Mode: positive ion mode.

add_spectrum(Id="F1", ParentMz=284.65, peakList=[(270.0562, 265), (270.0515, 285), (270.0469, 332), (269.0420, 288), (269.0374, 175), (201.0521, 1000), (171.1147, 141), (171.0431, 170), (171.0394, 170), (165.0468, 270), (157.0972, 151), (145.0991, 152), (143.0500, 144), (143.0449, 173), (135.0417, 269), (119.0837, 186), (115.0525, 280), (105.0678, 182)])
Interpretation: Not annotated. RT 25.2 min.

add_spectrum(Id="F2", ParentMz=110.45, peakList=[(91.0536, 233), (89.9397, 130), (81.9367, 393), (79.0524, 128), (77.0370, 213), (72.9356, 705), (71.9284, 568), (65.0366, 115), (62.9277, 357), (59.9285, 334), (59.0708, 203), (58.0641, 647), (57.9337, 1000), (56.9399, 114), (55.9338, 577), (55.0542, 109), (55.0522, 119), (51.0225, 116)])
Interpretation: Not annotated. RT 25.2 min.

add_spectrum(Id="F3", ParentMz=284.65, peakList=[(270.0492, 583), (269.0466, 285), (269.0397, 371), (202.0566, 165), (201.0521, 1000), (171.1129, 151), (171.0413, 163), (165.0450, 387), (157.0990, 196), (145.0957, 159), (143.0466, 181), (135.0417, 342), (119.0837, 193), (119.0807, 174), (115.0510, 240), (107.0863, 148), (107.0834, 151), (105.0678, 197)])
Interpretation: Not annotated. RT 25.2 min.

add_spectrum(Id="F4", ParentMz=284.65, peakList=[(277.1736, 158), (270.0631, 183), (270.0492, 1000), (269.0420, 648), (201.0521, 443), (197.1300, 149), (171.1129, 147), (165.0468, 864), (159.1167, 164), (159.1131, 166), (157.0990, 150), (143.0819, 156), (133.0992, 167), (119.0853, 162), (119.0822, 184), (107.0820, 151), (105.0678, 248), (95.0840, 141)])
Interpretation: No confident match or formula. RT 25.2 min.

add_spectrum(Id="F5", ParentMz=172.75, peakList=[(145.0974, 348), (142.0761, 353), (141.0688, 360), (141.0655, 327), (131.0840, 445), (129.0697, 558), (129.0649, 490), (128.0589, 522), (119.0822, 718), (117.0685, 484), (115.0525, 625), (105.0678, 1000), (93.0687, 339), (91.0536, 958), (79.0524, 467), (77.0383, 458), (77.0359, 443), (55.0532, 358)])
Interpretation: No confident match or formula. RT 25.2 min.

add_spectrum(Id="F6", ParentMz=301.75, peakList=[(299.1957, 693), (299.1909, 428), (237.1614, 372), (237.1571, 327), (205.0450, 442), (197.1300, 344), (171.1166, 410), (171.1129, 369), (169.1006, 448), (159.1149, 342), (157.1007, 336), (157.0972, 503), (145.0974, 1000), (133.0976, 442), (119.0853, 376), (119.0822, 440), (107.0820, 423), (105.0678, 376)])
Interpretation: No annotation. RT 25.2 min.

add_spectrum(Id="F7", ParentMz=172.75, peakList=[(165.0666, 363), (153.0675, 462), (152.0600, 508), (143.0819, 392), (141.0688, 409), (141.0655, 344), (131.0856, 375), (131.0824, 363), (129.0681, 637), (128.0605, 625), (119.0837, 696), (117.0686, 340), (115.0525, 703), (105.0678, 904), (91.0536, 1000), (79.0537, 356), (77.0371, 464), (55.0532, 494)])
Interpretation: Unassigned. RT 25.2 min.

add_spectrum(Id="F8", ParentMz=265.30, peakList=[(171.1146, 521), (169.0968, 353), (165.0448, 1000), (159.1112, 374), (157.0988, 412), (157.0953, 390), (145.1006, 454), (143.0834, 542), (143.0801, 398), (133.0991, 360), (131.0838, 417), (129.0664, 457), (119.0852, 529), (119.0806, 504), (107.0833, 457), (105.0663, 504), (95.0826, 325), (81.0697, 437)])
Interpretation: Not annotated. RT 25.2 min.

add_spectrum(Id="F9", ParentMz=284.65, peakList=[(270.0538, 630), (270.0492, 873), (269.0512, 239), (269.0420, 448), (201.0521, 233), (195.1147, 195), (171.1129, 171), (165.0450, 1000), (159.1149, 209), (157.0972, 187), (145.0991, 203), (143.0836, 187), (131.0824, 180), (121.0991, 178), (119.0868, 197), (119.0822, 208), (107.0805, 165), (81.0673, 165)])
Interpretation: No confident match or formula. RT 25.2 min.

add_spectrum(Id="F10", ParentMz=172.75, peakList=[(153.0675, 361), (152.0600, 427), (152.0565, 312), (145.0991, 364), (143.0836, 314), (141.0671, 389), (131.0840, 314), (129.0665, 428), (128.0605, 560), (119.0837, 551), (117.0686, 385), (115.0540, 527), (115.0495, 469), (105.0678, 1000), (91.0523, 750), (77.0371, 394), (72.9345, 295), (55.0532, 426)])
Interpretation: Unknown. RT 25.2 min.

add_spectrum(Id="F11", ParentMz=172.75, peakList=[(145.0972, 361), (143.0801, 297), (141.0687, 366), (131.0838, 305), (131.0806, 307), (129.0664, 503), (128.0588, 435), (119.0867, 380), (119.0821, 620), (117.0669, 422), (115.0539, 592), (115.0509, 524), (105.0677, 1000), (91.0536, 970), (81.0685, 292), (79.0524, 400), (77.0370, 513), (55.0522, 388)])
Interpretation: No confident match or formula. RT 25.2 min.

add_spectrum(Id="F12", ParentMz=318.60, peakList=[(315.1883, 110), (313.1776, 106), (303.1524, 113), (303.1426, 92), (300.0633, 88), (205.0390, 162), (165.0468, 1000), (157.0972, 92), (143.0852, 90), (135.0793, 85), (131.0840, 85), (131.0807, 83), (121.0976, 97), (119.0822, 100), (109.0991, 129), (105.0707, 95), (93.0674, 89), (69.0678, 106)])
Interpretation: Unassigned. RT 25.2 min.

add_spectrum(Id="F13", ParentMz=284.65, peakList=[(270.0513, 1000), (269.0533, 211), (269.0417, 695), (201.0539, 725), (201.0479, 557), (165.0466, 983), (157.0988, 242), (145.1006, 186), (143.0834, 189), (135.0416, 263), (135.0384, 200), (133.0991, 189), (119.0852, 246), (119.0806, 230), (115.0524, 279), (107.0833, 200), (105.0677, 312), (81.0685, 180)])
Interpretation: Not annotated. RT 25.2 min.

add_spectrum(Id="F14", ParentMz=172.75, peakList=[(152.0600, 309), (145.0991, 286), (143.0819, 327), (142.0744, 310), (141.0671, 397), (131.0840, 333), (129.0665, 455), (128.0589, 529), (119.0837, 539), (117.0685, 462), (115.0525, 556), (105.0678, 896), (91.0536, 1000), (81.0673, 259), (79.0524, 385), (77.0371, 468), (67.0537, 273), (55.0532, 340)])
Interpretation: Not annotated. RT 25.2 min.

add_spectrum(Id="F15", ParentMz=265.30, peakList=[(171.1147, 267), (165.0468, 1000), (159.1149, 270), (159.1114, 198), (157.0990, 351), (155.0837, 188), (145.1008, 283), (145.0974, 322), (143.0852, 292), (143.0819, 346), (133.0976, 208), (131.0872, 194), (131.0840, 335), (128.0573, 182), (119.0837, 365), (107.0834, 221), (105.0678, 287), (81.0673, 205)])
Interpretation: Unassigned. RT 25.2 min.

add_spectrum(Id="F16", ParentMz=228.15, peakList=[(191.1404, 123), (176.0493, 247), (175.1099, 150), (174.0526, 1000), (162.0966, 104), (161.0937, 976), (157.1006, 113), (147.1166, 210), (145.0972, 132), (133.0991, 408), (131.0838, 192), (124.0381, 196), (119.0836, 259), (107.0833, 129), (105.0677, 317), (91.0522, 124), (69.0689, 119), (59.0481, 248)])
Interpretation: Small ions: 147.1166 C11H15+. RT 25.2 min.

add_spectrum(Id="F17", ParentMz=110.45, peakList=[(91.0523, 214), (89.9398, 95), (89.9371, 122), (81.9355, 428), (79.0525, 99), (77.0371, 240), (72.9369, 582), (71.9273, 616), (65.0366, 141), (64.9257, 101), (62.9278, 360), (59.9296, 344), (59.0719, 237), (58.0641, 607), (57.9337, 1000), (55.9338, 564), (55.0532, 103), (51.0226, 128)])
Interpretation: No confident match or formula. RT 25.2 min.

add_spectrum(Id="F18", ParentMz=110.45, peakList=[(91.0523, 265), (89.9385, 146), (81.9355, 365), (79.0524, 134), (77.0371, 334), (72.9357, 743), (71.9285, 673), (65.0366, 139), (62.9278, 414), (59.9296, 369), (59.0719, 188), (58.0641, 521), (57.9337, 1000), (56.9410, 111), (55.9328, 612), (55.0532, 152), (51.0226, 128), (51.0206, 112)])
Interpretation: No confident match or formula. RT 25.2 min.

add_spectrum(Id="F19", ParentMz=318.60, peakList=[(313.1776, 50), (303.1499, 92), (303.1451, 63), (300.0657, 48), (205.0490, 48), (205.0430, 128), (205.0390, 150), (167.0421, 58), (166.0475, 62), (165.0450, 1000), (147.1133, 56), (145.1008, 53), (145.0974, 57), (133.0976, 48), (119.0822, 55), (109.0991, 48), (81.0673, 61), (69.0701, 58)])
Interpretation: Small ions: 69.0701 C5H9+. RT 25.2 min.

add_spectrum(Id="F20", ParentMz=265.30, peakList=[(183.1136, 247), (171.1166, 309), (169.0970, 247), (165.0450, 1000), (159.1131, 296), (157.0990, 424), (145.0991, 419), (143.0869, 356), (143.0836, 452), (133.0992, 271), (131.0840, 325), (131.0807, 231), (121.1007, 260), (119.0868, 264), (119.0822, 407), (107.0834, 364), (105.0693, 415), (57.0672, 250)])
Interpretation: Unknown. RT 25.2 min.

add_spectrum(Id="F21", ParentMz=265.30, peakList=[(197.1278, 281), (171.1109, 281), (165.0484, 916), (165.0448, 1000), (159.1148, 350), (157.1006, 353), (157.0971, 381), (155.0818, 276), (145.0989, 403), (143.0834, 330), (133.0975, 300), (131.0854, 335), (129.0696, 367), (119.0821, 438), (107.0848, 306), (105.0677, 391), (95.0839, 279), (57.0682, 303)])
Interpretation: No annotation. RT 25.2 min.

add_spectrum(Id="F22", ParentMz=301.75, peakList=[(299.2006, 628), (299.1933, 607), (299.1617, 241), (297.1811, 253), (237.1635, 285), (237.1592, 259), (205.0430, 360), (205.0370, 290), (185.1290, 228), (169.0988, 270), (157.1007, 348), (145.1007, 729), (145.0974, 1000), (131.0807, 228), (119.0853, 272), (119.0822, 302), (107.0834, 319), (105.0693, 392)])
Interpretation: Not annotated. RT 25.1 min.

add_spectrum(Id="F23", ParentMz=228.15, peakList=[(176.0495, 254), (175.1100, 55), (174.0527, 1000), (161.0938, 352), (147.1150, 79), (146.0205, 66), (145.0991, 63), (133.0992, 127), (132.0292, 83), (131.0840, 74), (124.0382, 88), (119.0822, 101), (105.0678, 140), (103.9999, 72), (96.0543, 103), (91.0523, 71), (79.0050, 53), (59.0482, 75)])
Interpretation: No confident match or formula. RT 25.2 min.

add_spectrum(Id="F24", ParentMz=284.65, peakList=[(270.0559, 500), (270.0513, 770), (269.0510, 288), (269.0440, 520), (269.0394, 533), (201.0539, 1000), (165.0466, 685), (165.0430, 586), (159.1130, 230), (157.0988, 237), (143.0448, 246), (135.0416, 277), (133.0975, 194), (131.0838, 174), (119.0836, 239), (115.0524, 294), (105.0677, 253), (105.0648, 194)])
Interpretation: Not annotated. RT 25.2 min.

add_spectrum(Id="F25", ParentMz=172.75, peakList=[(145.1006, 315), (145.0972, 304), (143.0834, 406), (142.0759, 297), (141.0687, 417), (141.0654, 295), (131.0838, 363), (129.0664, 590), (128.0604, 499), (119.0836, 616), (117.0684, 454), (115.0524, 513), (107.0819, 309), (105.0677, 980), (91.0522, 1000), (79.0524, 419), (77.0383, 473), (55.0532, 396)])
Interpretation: Unassigned. RT 25.2 min.

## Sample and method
Species named by the depositors: Water
Preparation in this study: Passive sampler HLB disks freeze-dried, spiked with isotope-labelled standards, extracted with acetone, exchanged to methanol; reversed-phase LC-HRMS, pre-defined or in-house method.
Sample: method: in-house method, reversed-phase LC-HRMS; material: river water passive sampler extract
